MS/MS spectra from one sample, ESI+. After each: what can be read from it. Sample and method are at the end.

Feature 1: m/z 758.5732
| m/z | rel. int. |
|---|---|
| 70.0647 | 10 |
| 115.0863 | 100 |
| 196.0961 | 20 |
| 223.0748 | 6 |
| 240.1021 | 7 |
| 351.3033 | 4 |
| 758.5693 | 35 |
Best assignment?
The ion is C42H81NO8P+. A better scan would help confirm this. Some main peaks are unassigned, so the spectrum may be mixed. Retention 21.3 min.

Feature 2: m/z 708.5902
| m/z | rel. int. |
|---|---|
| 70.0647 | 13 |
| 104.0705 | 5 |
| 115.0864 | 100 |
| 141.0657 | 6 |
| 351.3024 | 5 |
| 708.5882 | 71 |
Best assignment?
Fragments with one fitting formula: 141.0657 C6H9N2O2+, 115.0864 C5H11N2O+, 70.0647 C4H8N+. Retention 21.1 min.

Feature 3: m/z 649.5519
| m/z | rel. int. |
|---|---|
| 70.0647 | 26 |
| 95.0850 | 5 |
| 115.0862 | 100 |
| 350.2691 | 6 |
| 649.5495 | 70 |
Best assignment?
Ion C39H73N2O5+, likely [M+H]+ of C39H72N2O5; structure open. (p = 0.91). Retention 21.1 min.
Structure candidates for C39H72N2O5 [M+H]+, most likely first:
  CCCCCCC=CCCCCCCCC(=O)OC(C=CCCCCCCCC)CCCCCCC(=O)NC(CCCN)C(=O)O (0.06)
  CCCCCC=CCC=CCCCCCCCC(=O)OC(CCCCCCCC)CCCCCCC(=O)NC(CCCN)C(=O)O (0.06)
  not listed (0.88)
Peaks:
  649.5495 C39H73N2O5+ precursor
  350.2691 C21H36NO3+
  115.0862 C5H11N2O+
  95.0850 C7H11+
  70.0647 C4H8N+

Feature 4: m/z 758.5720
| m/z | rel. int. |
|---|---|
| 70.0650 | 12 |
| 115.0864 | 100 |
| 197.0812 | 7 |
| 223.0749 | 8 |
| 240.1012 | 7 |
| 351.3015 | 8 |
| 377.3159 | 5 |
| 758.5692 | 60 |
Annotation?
Ion formula probably C42H81NO8P+. A better scan would help confirm this. Some main peaks are unassigned, so the spectrum may be mixed. Retention 20.6 min.

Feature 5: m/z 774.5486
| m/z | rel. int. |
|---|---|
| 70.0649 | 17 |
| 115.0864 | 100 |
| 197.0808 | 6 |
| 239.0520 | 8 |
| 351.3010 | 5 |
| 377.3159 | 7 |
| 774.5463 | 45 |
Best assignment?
Fragments with one fitting formula: 115.0864 C5H11N2O+, 70.0649 C4H8N+. Commonly read as 70.0649 (proline immonium), though other structures fit. Retention 21.0 min.

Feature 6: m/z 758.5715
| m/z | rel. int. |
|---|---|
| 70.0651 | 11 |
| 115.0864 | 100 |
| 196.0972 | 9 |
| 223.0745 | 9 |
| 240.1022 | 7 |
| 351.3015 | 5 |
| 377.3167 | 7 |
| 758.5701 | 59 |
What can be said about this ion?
The ion is C42H81NO8P+. A better scan would help confirm this. Some main peaks are unassigned, so the spectrum may be mixed. Retention 21.0 min.

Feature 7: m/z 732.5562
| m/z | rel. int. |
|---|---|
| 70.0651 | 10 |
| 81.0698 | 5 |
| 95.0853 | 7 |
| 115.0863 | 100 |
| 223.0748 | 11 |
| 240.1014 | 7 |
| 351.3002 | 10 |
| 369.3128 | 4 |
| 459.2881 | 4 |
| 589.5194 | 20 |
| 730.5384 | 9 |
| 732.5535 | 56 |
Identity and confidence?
Ion formula probably C40H79NO8P+. A better scan would help confirm this. Some main peaks are unassigned, so the spectrum may be mixed. Retention 20.7 min.

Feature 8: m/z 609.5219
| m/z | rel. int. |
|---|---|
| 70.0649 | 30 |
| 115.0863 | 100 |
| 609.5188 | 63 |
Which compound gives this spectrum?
Ion formula probably C36H69N2O5+. (p = 0.72). Retention 20.8 min.
Peaks:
  609.5188 C36H69N2O5+ precursor
  115.0863 C5H11N2O+
  70.0649 C4H8N+

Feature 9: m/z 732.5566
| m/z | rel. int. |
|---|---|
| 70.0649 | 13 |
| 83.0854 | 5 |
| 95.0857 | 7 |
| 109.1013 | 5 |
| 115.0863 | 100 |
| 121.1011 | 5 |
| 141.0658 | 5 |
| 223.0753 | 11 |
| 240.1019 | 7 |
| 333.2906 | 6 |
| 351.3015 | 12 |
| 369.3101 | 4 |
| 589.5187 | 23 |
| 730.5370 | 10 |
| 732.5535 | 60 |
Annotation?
Ion formula probably C40H79NO8P+. A better scan would help confirm this. Retention 20.7 min.

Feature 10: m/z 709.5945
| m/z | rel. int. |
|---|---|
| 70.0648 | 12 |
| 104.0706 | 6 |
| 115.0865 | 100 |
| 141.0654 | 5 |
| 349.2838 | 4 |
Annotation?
Fragments with one fitting formula: 141.0654 C6H9N2O2+, 115.0865 C5H11N2O+, 104.0706 C4H10NO2+, 70.0648 C4H8N+. Retention 20.7 min.

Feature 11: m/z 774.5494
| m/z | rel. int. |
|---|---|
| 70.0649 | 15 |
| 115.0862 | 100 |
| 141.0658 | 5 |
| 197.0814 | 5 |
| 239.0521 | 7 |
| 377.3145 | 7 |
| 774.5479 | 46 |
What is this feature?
Fragments with one fitting formula: 115.0862 C5H11N2O+, 70.0649 C4H8N+. Commonly read as 70.0649 (proline immonium), though other structures fit. Retention 21.0 min.

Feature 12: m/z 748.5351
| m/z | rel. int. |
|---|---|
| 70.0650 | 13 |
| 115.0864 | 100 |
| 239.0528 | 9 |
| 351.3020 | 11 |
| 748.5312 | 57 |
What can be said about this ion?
Fragments with one fitting formula: 115.0864 C5H11N2O+, 70.0650 C4H8N+. Retention 20.8 min.

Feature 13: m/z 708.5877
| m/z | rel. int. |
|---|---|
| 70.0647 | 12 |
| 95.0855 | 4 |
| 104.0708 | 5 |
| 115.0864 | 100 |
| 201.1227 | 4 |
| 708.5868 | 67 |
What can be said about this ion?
Fragments with one fitting formula: 115.0864 C5H11N2O+, 70.0647 C4H8N+. Retention 21.0 min.

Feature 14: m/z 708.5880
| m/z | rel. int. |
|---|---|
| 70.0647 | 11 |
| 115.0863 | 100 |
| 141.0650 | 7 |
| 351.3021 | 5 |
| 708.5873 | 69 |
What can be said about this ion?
Fragments with one fitting formula: 115.0863 C5H11N2O+, 70.0647 C4H8N+. Retention 21.1 min.

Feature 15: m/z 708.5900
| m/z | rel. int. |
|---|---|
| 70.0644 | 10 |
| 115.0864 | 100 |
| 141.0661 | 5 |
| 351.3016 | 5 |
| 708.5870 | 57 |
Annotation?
Fragments with one fitting formula: 141.0661 C6H9N2O2+, 115.0864 C5H11N2O+, 70.0644 C4H8N+. Retention 21.3 min.

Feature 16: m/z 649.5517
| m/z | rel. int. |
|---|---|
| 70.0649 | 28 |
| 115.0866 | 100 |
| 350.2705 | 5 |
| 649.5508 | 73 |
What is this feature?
Tentatively CCCCCCC=CCC=CCCCCCCCCCC(=O)OC(CCCCCC)CCCCCC(=O)NC(CCCN)C(=O)O or a related isomer (C39H72N2O5, [M+H]+). A better scan would help confirm this. (p = 0.51). Retention 21.2 min.
Peaks:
  649.5508 C39H73N2O5+ precursor
  350.2705 C21H36NO3+
  115.0866 C5H11N2O+
  70.0649 C4H8N+

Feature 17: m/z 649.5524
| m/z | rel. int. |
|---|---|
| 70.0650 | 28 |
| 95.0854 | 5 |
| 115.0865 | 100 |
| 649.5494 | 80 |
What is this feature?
Ion formula probably C39H73N2O5+. (p = 0.64). Retention 21.1 min.
Structure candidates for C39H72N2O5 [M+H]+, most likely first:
  CCCCCCC=CCCCCCCCCC(O)C(=O)OC(CCCCCCCCCCCCC)CC(=O)NC1CCCNC1=O (0.30)
  CCCCCCCC=CCC=CCCCCCCCCCCCC(=O)OC(CCC)CCCCCC(=O)NC(CCCN)C(=O)O (0.05)
  CCCCCCC=CCC=CCCCCCCCCCC(=O)OC(CCCCCC)CCCCCC(=O)NC(CCCN)C(=O)O (0.04)
  CCCCCC=CCC=CCCCCCCCC(=O)OC(CCCCCCCC)CCCCCCC(=O)NC(CCCN)C(=O)O (0.03)
  not listed (0.58)
Peaks:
  649.5494 C39H73N2O5+ precursor
  115.0865 C5H11N2O+
  95.0854 C7H11+
  70.0650 C4H8N+

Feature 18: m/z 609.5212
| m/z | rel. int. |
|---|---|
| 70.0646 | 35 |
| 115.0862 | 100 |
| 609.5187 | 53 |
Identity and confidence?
Tentatively CCCCCCCCC=CCCCCCCCC(=O)OC(CCCCCC)CCCCCC(=O)NC(CCCN)C(=O)O or a related isomer (C36H68N2O5, [M+H]+). Class: Carboxylic acids and derivatives. (p = 0.52). Retention 20.8 min.
Structure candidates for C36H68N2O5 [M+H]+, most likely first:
  CCCCCC=CCCCCCCCC(=O)OC(CCCCCCCC)CCCCCCC(=O)NC(CCCN)C(=O)O (0.07)
  CCCCCCC=CCCCCCCCC(=O)OC(CCCCCCC)CCCCCCC(=O)NC(CCCN)C(=O)O (0.06)
  CCCCCCCC=CCCCCCCCC(=O)OC(CCCCCC)CCCCCCC(=O)NC(CCCN)C(=O)O (0.06)
  CCCCCCCCC=CCCCCCCCC(=O)OC(CCCCCC)CCCCCC(=O)NC(CCCN)C(=O)O (0.06)
  CCCCC=CCCCCCCCC(=O)OC(CCCCCCCC)CCCCCCCC(=O)NC(CCCN)C(=O)O (0.05)
  not listed (0.70)
Peaks:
  609.5187 C36H69N2O5+ precursor
  115.0862 C5H11N2O+
  70.0646 C4H8N+

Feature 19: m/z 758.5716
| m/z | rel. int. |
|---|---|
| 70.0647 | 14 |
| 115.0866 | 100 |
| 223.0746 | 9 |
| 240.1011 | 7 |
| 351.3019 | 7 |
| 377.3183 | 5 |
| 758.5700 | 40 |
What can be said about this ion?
Ion formula probably C42H81NO8P+. A better scan would help confirm this. Some main peaks are unassigned, so the spectrum may be mixed. Retention 20.7 min.

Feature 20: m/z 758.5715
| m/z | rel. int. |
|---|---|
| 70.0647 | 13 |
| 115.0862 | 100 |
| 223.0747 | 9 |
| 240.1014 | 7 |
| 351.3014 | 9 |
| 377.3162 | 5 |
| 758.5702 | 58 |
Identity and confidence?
Ion formula probably C42H81NO8P+. A better scan would help confirm this. Some main peaks are unassigned, so the spectrum may be mixed. Retention 20.7 min.

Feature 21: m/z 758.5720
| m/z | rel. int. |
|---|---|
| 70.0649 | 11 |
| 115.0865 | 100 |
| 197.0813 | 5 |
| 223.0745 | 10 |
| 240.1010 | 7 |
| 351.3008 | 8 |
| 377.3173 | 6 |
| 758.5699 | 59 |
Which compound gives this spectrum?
Ion formula probably C42H81NO8P+. A better scan would help confirm this. Some main peaks are unassigned, so the spectrum may be mixed. Retention 20.7 min.

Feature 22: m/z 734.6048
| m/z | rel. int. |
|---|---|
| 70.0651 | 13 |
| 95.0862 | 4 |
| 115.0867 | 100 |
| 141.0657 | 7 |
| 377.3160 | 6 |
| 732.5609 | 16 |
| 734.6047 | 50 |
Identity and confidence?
Fragments with one fitting formula: 141.0657 C6H9N2O2+, 115.0867 C5H11N2O+, 70.0651 C4H8N+. Retention 21.2 min.

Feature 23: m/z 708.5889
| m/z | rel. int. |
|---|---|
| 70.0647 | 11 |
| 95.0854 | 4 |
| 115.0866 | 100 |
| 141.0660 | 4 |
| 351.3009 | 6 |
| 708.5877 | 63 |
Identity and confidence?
Fragments with one fitting formula: 115.0866 C5H11N2O+, 70.0647 C4H8N+. Tentative formulas, best first: C41H78N3O6+ (100% of fragment height). Retention 21.1 min.

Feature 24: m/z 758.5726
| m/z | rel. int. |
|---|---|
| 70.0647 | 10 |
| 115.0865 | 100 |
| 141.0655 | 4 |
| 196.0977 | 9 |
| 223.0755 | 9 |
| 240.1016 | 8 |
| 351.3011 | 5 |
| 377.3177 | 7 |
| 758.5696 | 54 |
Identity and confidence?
The ion is C42H81NO8P+. A better scan would help confirm this. Some main peaks are unassigned, so the spectrum may be mixed. Retention 21.0 min.

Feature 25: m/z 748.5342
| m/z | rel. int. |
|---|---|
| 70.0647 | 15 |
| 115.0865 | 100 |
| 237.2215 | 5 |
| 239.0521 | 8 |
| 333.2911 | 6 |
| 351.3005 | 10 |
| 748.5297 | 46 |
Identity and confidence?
Fragments with one fitting formula: 115.0865 C5H11N2O+, 70.0647 C4H8N+. Commonly read as 70.0647 (proline immonium), though other structures fit. Retention 20.8 min.

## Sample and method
Sample origin: Vibrio
Instrument: impact II
Preparation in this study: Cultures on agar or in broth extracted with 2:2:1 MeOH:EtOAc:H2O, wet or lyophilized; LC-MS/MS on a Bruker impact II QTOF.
Extract: Wet
Strain: Cn26-H1
Medium: agar
Title: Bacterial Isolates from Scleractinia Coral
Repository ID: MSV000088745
